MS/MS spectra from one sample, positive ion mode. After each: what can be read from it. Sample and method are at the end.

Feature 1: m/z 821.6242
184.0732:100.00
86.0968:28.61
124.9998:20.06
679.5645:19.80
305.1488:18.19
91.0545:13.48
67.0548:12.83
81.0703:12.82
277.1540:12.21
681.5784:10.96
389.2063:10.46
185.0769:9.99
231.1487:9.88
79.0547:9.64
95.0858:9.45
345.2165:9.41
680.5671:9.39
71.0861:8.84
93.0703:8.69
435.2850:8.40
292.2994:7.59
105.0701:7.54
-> A weak lead: PC O-40:6, C48H86NO7P, [M+H]+. What was isolated is the M+1 isotope of that ion. Estimated probability 0.69. tR 269 s.

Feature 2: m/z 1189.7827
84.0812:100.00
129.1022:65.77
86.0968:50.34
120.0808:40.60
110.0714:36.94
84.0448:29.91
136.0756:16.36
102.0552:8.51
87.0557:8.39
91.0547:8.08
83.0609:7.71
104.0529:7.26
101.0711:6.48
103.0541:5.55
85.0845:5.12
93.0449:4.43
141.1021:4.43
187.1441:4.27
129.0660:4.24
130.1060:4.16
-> By mass alone: 136.0756 C8H10NO+, 129.1022 C6H13N2O+, 120.0808 C8H10N+, 110.0714 C5H8N3+, 103.0541 C8H7+, 102.0552 C4H8NO2+, 101.0711 C4H9N2O+, 91.0547 C7H7+, 87.0557 C3H7N2O+, 86.0968 C5H12N+, 84.0812 C5H10N+, 84.0448 C4H6NO+, 83.0609 C4H7N2+. No confident formula. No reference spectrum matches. tR 362 s.

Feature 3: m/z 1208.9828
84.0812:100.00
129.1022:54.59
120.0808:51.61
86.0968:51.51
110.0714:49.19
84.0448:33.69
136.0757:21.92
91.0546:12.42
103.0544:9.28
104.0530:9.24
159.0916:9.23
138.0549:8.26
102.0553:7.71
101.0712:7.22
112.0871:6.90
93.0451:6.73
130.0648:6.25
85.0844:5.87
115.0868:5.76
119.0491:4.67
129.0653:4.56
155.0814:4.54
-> By mass alone: 159.0916 C10H11N2+, 138.0549 C7H8NO2+, 136.0757 C8H10NO+, 130.0648 C9H8N+, 129.1022 C6H13N2O+, 120.0808 C8H10N+, 115.0868 C5H11N2O+, 112.0871 C5H10N3+, 110.0714 C5H8N3+, 103.0544 C8H7+, 102.0553 C4H8NO2+, 101.0712 C4H9N2O+, 93.0451 C5H5N2+, 91.0546 C7H7+, 86.0968 C5H12N+, 84.0812 C5H10N+, 84.0448 C4H6NO+. No confident formula. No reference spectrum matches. tR 357 s.

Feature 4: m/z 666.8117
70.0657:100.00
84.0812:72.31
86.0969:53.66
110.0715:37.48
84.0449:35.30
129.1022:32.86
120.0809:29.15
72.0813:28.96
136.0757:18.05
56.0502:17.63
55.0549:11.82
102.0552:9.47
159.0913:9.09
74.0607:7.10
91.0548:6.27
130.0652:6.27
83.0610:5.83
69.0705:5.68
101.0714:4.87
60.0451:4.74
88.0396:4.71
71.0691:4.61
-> By mass alone: 136.0757 C8H10NO+, 130.0652 C9H8N+, 129.1022 C6H13N2O+, 120.0809 C8H10N+, 110.0715 C5H8N3+, 102.0552 C4H8NO2+, 91.0548 C7H7+, 86.0969 C5H12N+, 84.0812 C5H10N+, 84.0449 C4H6NO+, 83.0610 C4H7N2+, 74.0607 C3H8NO+, 72.0813 C4H10N+, 70.0657 C4H8N+, 69.0705 C5H9+, 56.0502 C3H6N+, 55.0549 C4H7+. No confident formula. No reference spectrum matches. tR 356 s.

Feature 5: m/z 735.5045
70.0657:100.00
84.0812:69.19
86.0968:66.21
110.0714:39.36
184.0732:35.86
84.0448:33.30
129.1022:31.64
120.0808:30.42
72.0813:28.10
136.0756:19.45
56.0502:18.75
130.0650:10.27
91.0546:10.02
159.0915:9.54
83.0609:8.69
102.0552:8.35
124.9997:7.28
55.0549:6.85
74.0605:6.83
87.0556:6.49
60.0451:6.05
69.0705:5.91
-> By mass alone: 159.0915 C10H11N2+, 136.0756 C8H10NO+, 130.0650 C9H8N+, 129.1022 C6H13N2O+, 120.0808 C8H10N+, 110.0714 C5H8N3+, 102.0552 C4H8NO2+, 91.0546 C7H7+, 87.0556 C3H7N2O+, 86.0968 C5H12N+, 84.0812 C5H10N+, 84.0448 C4H6NO+, 83.0609 C4H7N2+, 74.0605 C3H8NO+, 72.0813 C4H10N+, 70.0657 C4H8N+, 69.0705 C5H9+, 60.0451 C2H6NO+, 56.0502 C3H6N+, 55.0549 C4H7+. No confident formula. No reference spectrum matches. tR 355 s.

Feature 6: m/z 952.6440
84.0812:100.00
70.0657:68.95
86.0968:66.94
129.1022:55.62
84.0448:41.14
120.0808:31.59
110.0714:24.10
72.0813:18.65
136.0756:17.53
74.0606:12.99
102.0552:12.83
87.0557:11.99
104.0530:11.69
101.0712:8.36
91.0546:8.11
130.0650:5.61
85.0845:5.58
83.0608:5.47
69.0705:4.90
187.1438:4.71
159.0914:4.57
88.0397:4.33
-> By mass alone: 136.0756 C8H10NO+, 130.0650 C9H8N+, 129.1022 C6H13N2O+, 120.0808 C8H10N+, 110.0714 C5H8N3+, 102.0552 C4H8NO2+, 101.0712 C4H9N2O+, 91.0546 C7H7+, 87.0557 C3H7N2O+, 86.0968 C5H12N+, 84.0812 C5H10N+, 84.0448 C4H6NO+, 83.0608 C4H7N2+, 74.0606 C3H8NO+, 72.0813 C4H10N+, 70.0657 C4H8N+. No confident formula. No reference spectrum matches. tR 358 s.

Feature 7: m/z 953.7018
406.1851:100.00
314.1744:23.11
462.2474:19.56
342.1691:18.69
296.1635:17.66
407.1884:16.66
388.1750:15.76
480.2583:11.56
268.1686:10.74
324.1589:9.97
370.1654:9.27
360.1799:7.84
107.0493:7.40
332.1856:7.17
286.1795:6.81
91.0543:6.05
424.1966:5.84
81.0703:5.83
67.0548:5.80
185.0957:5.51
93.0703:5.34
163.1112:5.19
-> By mass alone: 107.0493 C7H7O+, 93.0703 C7H9+, 91.0543 C7H7+, 81.0703 C6H9+, 67.0548 C5H7+. No confident formula. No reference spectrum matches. tR 274 s.

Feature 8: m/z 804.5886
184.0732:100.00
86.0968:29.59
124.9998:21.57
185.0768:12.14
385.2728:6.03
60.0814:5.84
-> Ion formula probably C47H83NO7P+. Estimated probability 0.58. tR 266 s.
Peak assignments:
60.0814 C3H10N+
86.0968 C5H12N+
124.9998 C2H6O4P+
184.0732 C5H15NO4P+
385.2728 C18H42O6P+

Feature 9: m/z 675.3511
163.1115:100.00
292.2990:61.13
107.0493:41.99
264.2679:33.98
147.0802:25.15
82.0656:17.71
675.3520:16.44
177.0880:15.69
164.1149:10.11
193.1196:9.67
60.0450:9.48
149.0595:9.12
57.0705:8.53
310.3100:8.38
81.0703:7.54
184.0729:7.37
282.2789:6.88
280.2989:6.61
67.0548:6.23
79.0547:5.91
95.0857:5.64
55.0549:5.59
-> By mass alone: 107.0493 C7H7O+, 95.0857 C7H11+, 82.0656 C5H8N+, 81.0703 C6H9+, 79.0547 C6H7+, 67.0548 C5H7+, 60.0450 C2H6NO+, 57.0705 C4H9+, 55.0549 C4H7+. No confident formula. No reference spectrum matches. tR 262 s.

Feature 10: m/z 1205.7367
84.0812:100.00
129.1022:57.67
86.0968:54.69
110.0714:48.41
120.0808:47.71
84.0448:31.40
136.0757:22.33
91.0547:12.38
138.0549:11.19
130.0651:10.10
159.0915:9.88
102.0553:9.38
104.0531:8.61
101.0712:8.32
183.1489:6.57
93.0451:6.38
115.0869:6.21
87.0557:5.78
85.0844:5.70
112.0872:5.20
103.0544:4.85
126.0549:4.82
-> By mass alone: 159.0915 C10H11N2+, 138.0549 C7H8NO2+, 136.0757 C8H10NO+, 130.0651 C9H8N+, 129.1022 C6H13N2O+, 120.0808 C8H10N+, 115.0869 C5H11N2O+, 112.0872 C5H10N3+, 110.0714 C5H8N3+, 102.0553 C4H8NO2+, 101.0712 C4H9N2O+, 93.0451 C5H5N2+, 91.0547 C7H7+, 87.0557 C3H7N2O+, 86.0968 C5H12N+, 84.0812 C5H10N+, 84.0448 C4H6NO+. No confident formula. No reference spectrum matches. tR 355 s.

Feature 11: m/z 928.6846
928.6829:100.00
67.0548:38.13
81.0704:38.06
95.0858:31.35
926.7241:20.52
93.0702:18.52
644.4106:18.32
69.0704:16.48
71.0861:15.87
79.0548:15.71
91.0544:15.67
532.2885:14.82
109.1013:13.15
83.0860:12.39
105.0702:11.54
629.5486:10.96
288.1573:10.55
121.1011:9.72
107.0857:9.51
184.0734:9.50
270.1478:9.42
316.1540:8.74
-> By mass alone: 121.1011 C9H13+, 109.1013 C8H13+, 107.0857 C8H11+, 105.0702 C8H9+, 95.0858 C7H11+, 93.0702 C7H9+, 91.0544 C7H7+, 83.0860 C6H11+, 81.0704 C6H9+, 79.0548 C6H7+, 71.0861 C5H11+, 69.0704 C5H9+, 67.0548 C5H7+. No confident formula. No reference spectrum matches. tR 321 s.

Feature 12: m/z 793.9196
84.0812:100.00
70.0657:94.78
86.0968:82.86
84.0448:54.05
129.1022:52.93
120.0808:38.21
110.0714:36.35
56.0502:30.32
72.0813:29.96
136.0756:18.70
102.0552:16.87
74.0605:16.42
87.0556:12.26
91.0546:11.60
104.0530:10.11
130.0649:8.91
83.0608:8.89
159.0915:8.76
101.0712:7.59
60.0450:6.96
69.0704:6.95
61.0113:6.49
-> By mass alone: 159.0915 C10H11N2+, 136.0756 C8H10NO+, 130.0649 C9H8N+, 129.1022 C6H13N2O+, 120.0808 C8H10N+, 110.0714 C5H8N3+, 102.0552 C4H8NO2+, 101.0712 C4H9N2O+, 91.0546 C7H7+, 87.0556 C3H7N2O+, 86.0968 C5H12N+, 84.0812 C5H10N+, 84.0448 C4H6NO+, 83.0608 C4H7N2+, 74.0605 C3H8NO+, 72.0813 C4H10N+, 70.0657 C4H8N+, 69.0704 C5H9+, 60.0450 C2H6NO+, 56.0502 C3H6N+. No confident formula. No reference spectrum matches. tR 355 s.

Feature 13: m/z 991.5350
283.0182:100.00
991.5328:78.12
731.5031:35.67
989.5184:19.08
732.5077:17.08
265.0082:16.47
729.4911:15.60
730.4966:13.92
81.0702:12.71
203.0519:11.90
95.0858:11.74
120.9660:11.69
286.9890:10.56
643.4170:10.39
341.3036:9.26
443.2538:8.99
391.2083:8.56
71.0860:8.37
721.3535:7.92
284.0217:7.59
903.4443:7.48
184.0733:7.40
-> By mass alone: 95.0858 C7H11+, 81.0702 C6H9+, 71.0860 C5H11+. No confident formula. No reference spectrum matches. tR 335 s.

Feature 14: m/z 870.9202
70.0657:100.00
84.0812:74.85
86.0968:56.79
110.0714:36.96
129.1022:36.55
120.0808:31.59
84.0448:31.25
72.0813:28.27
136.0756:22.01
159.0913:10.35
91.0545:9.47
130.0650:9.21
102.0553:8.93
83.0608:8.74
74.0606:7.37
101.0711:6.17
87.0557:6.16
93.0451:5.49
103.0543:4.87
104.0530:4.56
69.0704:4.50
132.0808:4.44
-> By mass alone: 136.0756 C8H10NO+, 130.0650 C9H8N+, 129.1022 C6H13N2O+, 120.0808 C8H10N+, 110.0714 C5H8N3+, 102.0553 C4H8NO2+, 101.0711 C4H9N2O+, 93.0451 C5H5N2+, 91.0545 C7H7+, 87.0557 C3H7N2O+, 86.0968 C5H12N+, 84.0812 C5H10N+, 84.0448 C4H6NO+, 83.0608 C4H7N2+, 74.0606 C3H8NO+, 72.0813 C4H10N+, 70.0657 C4H8N+. No confident formula. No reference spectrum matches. tR 360 s.

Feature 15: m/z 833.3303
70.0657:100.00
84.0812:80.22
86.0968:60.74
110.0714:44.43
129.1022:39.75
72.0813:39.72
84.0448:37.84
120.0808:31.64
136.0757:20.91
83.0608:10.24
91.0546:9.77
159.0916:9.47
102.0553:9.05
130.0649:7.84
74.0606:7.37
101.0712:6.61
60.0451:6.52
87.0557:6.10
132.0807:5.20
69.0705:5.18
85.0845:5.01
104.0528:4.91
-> By mass alone: 159.0916 C10H11N2+, 136.0757 C8H10NO+, 132.0807 C9H10N+, 130.0649 C9H8N+, 129.1022 C6H13N2O+, 120.0808 C8H10N+, 110.0714 C5H8N3+, 102.0553 C4H8NO2+, 101.0712 C4H9N2O+, 91.0546 C7H7+, 87.0557 C3H7N2O+, 86.0968 C5H12N+, 84.0812 C5H10N+, 84.0448 C4H6NO+, 83.0608 C4H7N2+, 74.0606 C3H8NO+, 72.0813 C4H10N+, 70.0657 C4H8N+, 69.0705 C5H9+, 60.0451 C2H6NO+. No confident formula. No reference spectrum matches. tR 357 s.

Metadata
Acquired on: Q Exactive Plus
Run type: blank
Method: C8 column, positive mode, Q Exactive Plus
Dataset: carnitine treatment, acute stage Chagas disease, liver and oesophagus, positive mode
